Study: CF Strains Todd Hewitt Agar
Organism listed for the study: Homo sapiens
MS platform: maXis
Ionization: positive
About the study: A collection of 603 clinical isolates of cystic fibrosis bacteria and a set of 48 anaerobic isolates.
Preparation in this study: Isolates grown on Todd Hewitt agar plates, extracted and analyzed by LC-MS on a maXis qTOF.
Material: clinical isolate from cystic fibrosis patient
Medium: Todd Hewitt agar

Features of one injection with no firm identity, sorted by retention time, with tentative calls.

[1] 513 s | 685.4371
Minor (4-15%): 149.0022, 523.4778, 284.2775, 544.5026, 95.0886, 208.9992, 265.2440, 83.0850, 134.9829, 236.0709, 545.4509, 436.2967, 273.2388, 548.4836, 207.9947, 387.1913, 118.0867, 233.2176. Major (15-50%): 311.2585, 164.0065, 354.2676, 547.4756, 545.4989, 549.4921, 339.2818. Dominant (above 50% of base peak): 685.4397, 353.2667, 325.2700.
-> Best ion formula, uncertain: C42H63NaO4P+. This ion alone may not settle the call.

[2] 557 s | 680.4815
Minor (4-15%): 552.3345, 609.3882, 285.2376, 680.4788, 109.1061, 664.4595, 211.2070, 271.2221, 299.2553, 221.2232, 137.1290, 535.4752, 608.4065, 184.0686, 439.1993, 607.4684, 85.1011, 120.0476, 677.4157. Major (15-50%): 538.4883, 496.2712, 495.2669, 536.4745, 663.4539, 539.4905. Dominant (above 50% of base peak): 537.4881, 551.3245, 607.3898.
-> Best ion formula, uncertain: C42H67NO4P+.

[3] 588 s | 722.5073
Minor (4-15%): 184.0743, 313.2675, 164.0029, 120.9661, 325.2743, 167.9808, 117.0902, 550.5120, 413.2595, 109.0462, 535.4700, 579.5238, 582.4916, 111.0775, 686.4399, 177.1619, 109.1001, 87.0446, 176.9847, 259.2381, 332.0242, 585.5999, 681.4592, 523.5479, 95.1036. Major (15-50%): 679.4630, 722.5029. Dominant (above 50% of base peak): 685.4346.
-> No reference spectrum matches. No formula scored well. Fragments with one fitting formula: 87.0446 C4H7O2+.

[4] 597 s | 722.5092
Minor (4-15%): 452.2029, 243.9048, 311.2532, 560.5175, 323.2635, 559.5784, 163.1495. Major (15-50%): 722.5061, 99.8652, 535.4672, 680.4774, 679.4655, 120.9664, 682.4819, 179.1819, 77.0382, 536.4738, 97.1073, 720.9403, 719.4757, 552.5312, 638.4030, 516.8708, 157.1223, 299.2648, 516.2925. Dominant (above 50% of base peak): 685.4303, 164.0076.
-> Best ion formula, uncertain: C39H74NNaO7P+. This ion alone may not settle the call.

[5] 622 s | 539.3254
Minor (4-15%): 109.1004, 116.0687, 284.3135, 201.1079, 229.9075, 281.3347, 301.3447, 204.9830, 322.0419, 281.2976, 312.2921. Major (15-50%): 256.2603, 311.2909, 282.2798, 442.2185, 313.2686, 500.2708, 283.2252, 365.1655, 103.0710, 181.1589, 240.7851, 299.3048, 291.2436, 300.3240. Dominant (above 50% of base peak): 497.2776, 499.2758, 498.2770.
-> Composition C31H49NaO4P+; not identified further. This ion alone may not settle the call. Much of the strong signal is not assigned to this ion.

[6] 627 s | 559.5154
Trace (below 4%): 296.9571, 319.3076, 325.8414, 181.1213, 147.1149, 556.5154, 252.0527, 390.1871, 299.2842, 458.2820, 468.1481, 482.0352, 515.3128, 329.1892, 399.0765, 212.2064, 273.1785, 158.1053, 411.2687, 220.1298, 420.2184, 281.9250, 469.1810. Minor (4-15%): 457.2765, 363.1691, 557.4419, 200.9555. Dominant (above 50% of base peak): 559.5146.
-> Best ion formula, uncertain: C34H68N2NaO2+. This ion alone may not settle the call.

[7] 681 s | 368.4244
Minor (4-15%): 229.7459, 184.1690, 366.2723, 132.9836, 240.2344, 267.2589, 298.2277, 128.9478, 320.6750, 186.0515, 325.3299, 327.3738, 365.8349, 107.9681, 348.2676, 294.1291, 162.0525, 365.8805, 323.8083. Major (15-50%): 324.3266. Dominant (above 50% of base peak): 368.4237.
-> Best ion formula, uncertain: C25H54N+. A better scan would help confirm this.

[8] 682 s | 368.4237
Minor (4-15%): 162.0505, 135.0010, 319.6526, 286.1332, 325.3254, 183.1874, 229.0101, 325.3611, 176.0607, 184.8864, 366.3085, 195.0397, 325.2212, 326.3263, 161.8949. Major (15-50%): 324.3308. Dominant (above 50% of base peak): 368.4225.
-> Best ion formula, uncertain: C25H54N+. A better scan would help confirm this.
